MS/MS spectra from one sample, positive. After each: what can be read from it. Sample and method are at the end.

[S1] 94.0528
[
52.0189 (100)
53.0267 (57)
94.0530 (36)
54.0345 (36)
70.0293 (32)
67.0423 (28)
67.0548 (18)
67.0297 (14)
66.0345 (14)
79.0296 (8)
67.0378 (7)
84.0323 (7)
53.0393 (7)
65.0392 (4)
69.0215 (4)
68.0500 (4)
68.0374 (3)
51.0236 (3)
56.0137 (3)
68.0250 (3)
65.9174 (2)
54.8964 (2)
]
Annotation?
Precursor loses HCN to 67.0423. Low-mass fragments fit 79.0296 C4H3N2+, 67.0297 C3H3N2+, 66.0345 C4H4N+, 54.0345 C3H4N+, 53.0393 C4H5+, 52.0189 C3H2N+. Eluted at 18.4 min.

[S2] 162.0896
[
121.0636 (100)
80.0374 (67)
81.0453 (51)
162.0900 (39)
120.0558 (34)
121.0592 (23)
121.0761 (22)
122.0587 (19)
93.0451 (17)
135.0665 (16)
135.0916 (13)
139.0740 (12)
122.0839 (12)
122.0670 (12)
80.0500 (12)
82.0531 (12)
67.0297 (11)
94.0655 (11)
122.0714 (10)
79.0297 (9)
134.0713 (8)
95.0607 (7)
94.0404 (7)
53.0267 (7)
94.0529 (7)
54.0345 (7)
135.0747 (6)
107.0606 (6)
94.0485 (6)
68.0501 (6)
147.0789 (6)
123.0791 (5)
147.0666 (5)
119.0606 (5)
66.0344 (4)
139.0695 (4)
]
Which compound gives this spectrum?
Low-mass fragments fit 134.0713 C7H8N3+, 122.0714 C6H8N3+, 121.0761 C7H9N2+, 120.0558 C6H6N3+, 107.0606 C6H7N2+, 95.0607 C5H7N2+, 94.0655 C6H8N+, 94.0404 C4H4N3+, 93.0451 C5H5N2+, 80.0500 C5H6N+, 68.0501 C4H6N+, 54.0345 C3H4N+. Eluted at 18.4 min.

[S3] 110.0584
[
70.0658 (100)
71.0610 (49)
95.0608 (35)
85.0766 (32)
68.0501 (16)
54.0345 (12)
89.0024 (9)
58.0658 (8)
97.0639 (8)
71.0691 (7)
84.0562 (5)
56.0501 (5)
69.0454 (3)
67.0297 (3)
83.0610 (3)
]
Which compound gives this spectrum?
Low-mass fragments fit 70.0658 C4H8N+, 68.0501 C4H6N+, 58.0658 C3H8N+, 54.0345 C3H4N+. Often a marker: 70.0658 (proline immonium); isomers are possible. Eluted at 18.3 min.

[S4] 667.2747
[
557.2180 (100)
585.2127 (18)
471.1812 (12)
617.2390 (8) <C36H33N4O6+>
589.2443 (8)
427.1915 (7)
413.1753 (6) <C27H25O4+>
649.2653 (5) <C37H37N4O7+>
399.1599 (5) <C26H23O4+>
411.1596 (4) <C27H23O4+>
667.2753 (4) <C37H39N4O8+ (precursor)>
412.1678 (4)
363.1594 (3)
427.1559 (3)
389.1756 (3)
391.1911 (3)
401.1748 (3)
565.2435 (3)
120.0810 (3)
397.1448 (3)
415.1911 (3)
426.1828 (3)
441.2069 (3)
405.2063 (3)
593.2390 (3)
635.2508 (3)
498.1684 (3)
429.1704 (3)
443.1856 (3)
403.1916 (2)
431.1870 (2)
497.1959 (2)
488.1839 (2)
377.1757 (2)
419.1857 (2)
375.1596 (2)
]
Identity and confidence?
Best ion formula, uncertain: C37H39N4O8+. This scan alone may not settle the call. Estimated probability 0.74. Eluted at 18.5 min.

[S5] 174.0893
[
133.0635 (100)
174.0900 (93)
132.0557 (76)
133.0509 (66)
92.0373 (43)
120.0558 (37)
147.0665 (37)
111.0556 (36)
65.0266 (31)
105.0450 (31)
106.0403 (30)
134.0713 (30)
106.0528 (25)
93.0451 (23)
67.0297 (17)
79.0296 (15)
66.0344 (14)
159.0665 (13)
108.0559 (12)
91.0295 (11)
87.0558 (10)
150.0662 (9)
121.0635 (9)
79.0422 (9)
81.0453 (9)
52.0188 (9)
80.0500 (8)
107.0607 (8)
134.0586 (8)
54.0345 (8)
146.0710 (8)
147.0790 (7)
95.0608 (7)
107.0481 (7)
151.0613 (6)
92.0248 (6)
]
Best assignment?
Low-mass fragments fit 134.0713 C7H8N3+, 132.0557 C7H6N3+, 120.0558 C6H6N3+, 111.0556 C5H7N2O+, 108.0559 C5H6N3+, 107.0607 C6H7N2+, 106.0403 C5H4N3+, 105.0450 C6H5N2+, 95.0608 C5H7N2+, 87.0558 C3H7N2O+, 81.0453 C4H5N2+, 80.0500 C5H6N+, 67.0297 C3H3N2+, 66.0344 C4H4N+, 54.0345 C3H4N+, 52.0188 C3H2N+. Eluted at 18.5 min.

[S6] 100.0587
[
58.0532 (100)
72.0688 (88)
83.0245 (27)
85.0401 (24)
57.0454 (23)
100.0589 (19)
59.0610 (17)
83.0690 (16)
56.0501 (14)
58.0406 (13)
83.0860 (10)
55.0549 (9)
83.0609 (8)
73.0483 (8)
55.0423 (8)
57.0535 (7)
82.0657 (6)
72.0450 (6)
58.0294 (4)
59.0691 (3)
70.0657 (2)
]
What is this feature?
Not annotated. Eluted at 18.5 min.

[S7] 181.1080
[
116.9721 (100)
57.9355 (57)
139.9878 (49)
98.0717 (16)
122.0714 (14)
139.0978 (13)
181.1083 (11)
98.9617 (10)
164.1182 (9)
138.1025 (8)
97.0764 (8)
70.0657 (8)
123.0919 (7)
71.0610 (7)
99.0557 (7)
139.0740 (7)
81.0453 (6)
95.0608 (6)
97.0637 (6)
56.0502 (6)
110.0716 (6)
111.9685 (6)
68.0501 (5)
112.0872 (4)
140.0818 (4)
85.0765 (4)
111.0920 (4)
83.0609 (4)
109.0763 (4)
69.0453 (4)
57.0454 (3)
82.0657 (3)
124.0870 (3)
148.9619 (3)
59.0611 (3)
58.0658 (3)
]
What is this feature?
Best ion formula, uncertain: C8H13N4O+. This ion alone may not settle the call. Much of the strong signal is not assigned to this ion. Eluted at 18.4 min.

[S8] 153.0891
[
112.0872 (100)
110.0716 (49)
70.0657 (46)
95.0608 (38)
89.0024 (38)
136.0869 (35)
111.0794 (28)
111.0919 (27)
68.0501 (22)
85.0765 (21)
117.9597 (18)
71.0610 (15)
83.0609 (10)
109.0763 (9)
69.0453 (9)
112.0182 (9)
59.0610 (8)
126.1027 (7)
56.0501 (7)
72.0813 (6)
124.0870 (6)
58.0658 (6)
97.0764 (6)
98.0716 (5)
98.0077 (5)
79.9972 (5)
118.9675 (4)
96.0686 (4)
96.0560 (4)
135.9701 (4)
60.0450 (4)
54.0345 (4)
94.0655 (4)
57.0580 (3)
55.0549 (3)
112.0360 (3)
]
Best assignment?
Precursor loses C2H2O to 111.0794. Low-mass fragments fit 136.0869 C7H10N3+, 124.0870 C6H10N3+, 112.0872 C5H10N3+, 111.0919 C6H11N2+, 110.0716 C5H8N3+, 109.0763 C6H9N2+, 98.0716 C4H8N3+, 97.0764 C5H9N2+, 95.0608 C5H7N2+, 85.0765 C4H9N2+, 83.0609 C4H7N2+, 72.0813 C4H10N+, 59.0610 C2H7N2+, 58.0658 C3H8N+. Often a marker: 110.0716 (histidine immonium); isomers are possible. Eluted at 18.5 min.

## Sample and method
Sample origin: Arabidopsis thaliana
Instrument: Q Exactive
Setting: far-red enriched light
Time: 3 h after wounding
Material: leaves
Extract: methanol-water (1:1)
Method: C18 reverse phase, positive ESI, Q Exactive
Treatment: wounding
Genotype: sulfotransferase 2a mutant
Title: Athaliana WT mutant 0-6h positive mode
